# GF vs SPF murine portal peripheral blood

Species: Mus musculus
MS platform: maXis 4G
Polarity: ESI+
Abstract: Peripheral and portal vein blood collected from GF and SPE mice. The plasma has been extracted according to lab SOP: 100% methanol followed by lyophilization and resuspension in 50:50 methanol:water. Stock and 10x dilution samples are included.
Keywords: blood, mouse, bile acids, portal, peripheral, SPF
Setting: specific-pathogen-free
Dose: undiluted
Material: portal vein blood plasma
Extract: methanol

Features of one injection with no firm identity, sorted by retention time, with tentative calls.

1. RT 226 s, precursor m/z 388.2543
strong (>30%): 371.2287 [C16H35O9+] 89.0606 [C4H9O2+] 133.0881
medium (5-30%): 372.2297 177.1154 [C11H15NO+•] 388.2565 [C16H38NO9+ (precursor)] 129.0568 90.0636 147.0652 [C6H11O4+] 283.1757
ID: [M+NH4]+ of C16H34O9, probably Octaethylene glycol, OCCOCCOCCOCCOCCOCCOCCOCCO. A better scan would help confirm this.
Ranked candidates for C16H34O9 [M+NH4]+: Octaethylene glycol, OCCOCCOCCOCCOCCOCCOCCOCCO, p=0.79 | none of these, p=0.21

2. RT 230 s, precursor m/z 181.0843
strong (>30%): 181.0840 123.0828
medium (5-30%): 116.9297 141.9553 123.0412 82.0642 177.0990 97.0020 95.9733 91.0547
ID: Reads as inorganic or metal-containing ion. A better scan would help confirm this.

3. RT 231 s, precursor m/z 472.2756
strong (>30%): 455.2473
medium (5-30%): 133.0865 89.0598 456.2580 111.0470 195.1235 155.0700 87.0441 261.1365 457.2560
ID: By mass alone: 133.0865 C6H13O3+, 89.0598 C4H9O2+, 87.0441 C4H7O2+.

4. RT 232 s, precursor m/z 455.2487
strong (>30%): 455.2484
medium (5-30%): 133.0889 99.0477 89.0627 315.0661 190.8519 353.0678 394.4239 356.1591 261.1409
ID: No annotation.

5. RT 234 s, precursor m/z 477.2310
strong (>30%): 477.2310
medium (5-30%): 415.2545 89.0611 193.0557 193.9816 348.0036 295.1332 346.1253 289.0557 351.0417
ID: Tentative composition C20H38NaO11+. Another ion of the same compound would help confirm this.

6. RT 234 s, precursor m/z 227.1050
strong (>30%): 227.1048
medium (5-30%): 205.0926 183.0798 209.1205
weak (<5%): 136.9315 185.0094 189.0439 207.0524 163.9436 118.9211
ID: Unknown.

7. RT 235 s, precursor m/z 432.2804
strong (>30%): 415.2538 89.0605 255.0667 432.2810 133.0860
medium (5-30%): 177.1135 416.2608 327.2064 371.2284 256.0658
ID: Tentative composition C18H42NO10+. Another ion of the same compound would help confirm this.

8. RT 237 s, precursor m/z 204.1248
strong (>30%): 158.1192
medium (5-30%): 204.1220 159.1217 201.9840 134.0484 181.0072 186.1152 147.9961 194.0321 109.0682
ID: Neutral losses: H2O to 186.1152, CH2O2 to 158.1192. By mass alone: 158.1192 C8H16NO2+.

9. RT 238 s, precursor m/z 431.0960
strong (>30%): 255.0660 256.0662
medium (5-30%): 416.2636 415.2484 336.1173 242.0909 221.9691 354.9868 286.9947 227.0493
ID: Tentative composition C21H19O10+. A better scan would help confirm this. Much of the strong signal is not assigned to this ion.

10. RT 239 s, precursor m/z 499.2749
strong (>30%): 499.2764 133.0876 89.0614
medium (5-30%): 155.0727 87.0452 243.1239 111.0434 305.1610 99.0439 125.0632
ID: Tentative composition C22H43O12+. A better scan would help confirm this.

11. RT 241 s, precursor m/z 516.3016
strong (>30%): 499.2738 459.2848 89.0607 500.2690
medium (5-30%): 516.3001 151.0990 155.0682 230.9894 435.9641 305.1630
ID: Tentative composition C22H46NO12+. A better scan would help confirm this. Much of the strong signal is not assigned to this ion.

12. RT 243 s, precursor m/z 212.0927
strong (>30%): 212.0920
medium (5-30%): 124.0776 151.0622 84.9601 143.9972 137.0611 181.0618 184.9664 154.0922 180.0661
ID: Neutral losses: C2H5NO2 to 137.0611. By mass alone: 151.0622 C6H7N4O+, 137.0611 C8H9O2+.

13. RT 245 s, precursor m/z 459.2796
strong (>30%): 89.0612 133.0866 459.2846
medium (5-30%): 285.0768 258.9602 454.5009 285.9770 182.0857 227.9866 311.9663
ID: By mass alone: 133.0866 C6H13O3+.

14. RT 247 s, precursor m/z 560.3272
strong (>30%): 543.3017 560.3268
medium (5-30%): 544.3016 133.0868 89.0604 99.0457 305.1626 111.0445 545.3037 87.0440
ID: Ion formula C24H50NO13+; adduct and structure open.

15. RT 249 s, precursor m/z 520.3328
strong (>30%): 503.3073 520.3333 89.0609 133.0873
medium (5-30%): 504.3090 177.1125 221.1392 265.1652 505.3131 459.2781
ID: Ion formula C22H50NO12+; adduct and structure open.

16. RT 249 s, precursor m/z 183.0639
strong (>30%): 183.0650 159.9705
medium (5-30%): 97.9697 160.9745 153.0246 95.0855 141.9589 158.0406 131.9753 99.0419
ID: Reads as inorganic or metal-containing ion. A better scan would help confirm this.

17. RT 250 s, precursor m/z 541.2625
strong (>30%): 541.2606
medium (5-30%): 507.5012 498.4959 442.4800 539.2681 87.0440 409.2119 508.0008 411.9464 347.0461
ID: By mass alone: 87.0440 C4H7O2+.

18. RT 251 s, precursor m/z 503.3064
strong (>30%): 133.0865 89.0601 503.3046
medium (5-30%): 177.1122 221.1395 327.1972 415.2601 459.2842 87.0456 283.1733
ID: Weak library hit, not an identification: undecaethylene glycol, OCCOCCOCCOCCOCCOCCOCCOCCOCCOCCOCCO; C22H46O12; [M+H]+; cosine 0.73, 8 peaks. By mass alone: 133.0865 C6H13O3+, 89.0601 C4H9O2+.

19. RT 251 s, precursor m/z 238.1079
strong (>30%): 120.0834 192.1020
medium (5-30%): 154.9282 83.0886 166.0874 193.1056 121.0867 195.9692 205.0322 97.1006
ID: Likely formula C12H15NO4 ([M+H]+, ion C12H16NO4+). Much of the strong signal is not assigned to this ion.

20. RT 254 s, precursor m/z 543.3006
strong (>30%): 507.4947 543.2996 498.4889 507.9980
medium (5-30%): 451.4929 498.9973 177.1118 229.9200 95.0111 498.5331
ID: Tentative composition C24H47O13+. A better scan would help confirm this. Much of the strong signal is not assigned to this ion.

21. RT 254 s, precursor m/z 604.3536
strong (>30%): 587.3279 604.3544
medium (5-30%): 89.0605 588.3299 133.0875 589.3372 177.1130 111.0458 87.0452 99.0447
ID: Ion formula C26H54NO14+; adduct and structure open. A better scan would help confirm this.

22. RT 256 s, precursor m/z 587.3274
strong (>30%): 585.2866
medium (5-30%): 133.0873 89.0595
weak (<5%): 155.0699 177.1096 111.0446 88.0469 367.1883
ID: Tentative composition C26H51O14+. A better scan would help confirm this. Much of the strong signal is not assigned to this ion.

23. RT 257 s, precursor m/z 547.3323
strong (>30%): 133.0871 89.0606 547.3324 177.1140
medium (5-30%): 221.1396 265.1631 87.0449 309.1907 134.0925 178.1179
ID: By mass alone: 133.0871 C6H13O3+, 89.0606 C4H9O2+, 87.0449 C4H7O2+.

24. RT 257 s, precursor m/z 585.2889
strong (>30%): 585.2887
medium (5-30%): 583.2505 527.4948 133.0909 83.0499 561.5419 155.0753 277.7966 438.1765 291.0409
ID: Tentative composition C24H50KO13+. Another ion of the same compound would help confirm this.

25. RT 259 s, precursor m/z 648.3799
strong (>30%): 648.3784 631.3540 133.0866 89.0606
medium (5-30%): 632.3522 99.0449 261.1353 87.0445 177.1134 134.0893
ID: By mass alone: 133.0866 C6H13O3+, 99.0449 C5H7O2+, 89.0606 C4H9O2+, 87.0445 C4H7O2+.

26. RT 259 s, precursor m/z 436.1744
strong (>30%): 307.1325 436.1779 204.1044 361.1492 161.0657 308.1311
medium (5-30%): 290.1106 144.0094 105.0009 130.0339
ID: Ion formula C17H30N3O8S+; adduct and structure open. A better scan would help confirm this.

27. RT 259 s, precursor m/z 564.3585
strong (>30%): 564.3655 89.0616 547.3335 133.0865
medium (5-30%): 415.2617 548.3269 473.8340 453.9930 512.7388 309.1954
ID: Tentative composition C24H54NO13+. Much of the strong signal is not assigned to this ion.

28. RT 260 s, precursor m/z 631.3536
strong (>30%): 631.3538 [C28H55O15+ (precursor)] 133.0867 [C6H13O3+] 89.0605 [C4H9O2+]
medium (5-30%): 155.0714 [C8H11O3+] 177.1131 [C8H17O4+] 87.0454 [C4H7O2+] 99.0460 349.1877 [C16H29O8+] 305.1610 [C14H25O7+] 111.0451 [C6H7O2+]
ID: Likely formula C28H54O15 ([M+H]+, ion C28H55O15+).
Ranked candidates for C28H54O15 [M+H]+: OCCOCCOCCOCCOCCOCCOC1COC2C(OCCOCCOCCOCCOCCO)COC12 (in silico), p=0.05 | O=C(O)CCCCC(=O)OCCOCCOCCOCCOCCOCCOCCOCCOCCOCCOCCO, p=0.04 | O=C(CCCCC(=O)OCCOCCOCCOCCOCCOCCO)OCCOCCOCCOCCOCCO (in silico), p=0.03 | none of these, p=0.88

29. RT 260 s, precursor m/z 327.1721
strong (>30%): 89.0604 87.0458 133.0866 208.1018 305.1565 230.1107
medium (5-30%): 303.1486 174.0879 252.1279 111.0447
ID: By mass alone: 133.0866 C6H13O3+, 111.0447 C6H7O2+, 89.0604 C4H9O2+.

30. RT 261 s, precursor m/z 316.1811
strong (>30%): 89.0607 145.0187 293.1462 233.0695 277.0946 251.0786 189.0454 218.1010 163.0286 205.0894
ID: By mass alone: 89.0607 C4H9O2+.
